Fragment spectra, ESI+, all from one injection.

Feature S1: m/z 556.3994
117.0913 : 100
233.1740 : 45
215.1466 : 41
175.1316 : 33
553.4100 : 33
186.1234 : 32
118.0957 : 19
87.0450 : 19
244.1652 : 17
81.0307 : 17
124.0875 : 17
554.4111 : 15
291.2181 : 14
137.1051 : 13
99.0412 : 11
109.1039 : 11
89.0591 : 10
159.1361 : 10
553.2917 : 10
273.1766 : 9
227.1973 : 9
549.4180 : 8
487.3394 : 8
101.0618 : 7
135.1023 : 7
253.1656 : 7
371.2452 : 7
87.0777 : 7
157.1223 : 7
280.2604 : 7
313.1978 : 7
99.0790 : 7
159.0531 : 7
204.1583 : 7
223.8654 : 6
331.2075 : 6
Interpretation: Fragments with one fitting formula: 157.1223 C9H17O2+, 135.1023 C6H15O3+, 117.0913 C6H13O2+, 89.0591 C4H9O2+. tR 528 s.

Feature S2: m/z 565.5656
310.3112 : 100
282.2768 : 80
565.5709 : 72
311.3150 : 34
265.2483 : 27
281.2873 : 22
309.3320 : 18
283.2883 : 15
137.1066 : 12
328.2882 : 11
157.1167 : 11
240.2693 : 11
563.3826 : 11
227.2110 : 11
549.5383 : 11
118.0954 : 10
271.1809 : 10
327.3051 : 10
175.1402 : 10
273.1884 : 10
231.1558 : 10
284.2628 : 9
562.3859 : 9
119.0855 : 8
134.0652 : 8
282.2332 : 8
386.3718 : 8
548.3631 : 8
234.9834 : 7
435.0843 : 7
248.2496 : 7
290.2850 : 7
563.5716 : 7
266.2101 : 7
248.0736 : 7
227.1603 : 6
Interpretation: Fragments with one fitting formula: 137.1066 C8H13N2+, 119.0855 C9H11+. tR 529 s.

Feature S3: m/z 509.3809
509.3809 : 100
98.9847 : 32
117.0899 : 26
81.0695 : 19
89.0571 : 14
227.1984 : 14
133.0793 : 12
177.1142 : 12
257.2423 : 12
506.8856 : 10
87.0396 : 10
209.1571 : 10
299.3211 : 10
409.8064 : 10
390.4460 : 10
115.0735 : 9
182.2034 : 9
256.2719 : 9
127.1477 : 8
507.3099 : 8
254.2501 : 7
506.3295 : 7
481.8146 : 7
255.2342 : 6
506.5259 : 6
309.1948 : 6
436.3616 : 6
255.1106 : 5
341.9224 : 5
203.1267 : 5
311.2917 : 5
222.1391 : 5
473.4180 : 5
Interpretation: Ion formula probably C30H53O6+. This scan alone may not settle the call. tR 529 s.

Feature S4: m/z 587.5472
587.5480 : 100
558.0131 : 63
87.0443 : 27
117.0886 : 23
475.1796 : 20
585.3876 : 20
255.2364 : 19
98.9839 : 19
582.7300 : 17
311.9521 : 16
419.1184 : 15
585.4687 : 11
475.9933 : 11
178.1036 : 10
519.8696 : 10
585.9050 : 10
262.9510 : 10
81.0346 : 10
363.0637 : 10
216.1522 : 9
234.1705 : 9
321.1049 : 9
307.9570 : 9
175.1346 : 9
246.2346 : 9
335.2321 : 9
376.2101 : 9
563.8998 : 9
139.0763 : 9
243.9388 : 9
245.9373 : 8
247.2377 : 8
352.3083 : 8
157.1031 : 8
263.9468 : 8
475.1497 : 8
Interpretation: Ion formula probably C36H72N2NaO2+. Another ion of the same compound would help confirm this. Much of the strong signal is not assigned to this ion. tR 538 s.

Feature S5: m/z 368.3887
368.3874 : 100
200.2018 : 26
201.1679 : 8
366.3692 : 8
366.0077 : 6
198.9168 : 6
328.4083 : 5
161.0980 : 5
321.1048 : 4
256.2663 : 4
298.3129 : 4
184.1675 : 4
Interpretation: Ion formula probably C24H50NO+. tR 530 s.

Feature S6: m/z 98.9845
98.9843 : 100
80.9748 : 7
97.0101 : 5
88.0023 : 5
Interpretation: Ion formula probably CH4ClO3+. This scan alone may not settle the call. tR 528 s.

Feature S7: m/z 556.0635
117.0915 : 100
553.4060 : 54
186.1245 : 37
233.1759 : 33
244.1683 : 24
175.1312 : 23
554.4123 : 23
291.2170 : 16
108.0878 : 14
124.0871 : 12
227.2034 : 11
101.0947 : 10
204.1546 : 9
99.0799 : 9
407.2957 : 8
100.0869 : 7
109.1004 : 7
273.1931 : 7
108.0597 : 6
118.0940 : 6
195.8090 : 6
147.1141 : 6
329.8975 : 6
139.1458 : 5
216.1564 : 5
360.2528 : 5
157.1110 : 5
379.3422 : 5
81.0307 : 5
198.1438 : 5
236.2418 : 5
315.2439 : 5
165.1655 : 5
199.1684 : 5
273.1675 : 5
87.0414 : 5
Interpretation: Fragments with one fitting formula: 117.0915 C6H13O2+, 109.1004 C8H13+. tR 527 s.

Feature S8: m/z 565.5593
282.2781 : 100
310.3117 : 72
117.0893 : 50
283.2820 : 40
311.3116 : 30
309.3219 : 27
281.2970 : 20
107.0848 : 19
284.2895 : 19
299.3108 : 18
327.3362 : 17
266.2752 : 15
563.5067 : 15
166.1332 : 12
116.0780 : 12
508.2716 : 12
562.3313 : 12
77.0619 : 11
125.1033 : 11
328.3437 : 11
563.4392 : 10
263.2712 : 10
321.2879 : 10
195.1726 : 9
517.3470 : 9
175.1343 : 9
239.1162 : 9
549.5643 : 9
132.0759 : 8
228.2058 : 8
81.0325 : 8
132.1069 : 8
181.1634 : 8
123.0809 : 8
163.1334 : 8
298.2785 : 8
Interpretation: Fragments with one fitting formula: 166.1332 C9H16N3+, 163.1334 C8H19O3+, 123.0809 C8H11O+, 107.0848 C8H11+. tR 530 s.

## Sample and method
Species: Homo sapiens
MS platform: maXis impact HD
Method: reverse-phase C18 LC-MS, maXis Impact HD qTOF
Extract: 90% ethanol-water
Material: stool (fecal swab)
Study: American Gut Phase 1 - Metabolomics
Keywords: human, stool, fecal, metabolome
Repository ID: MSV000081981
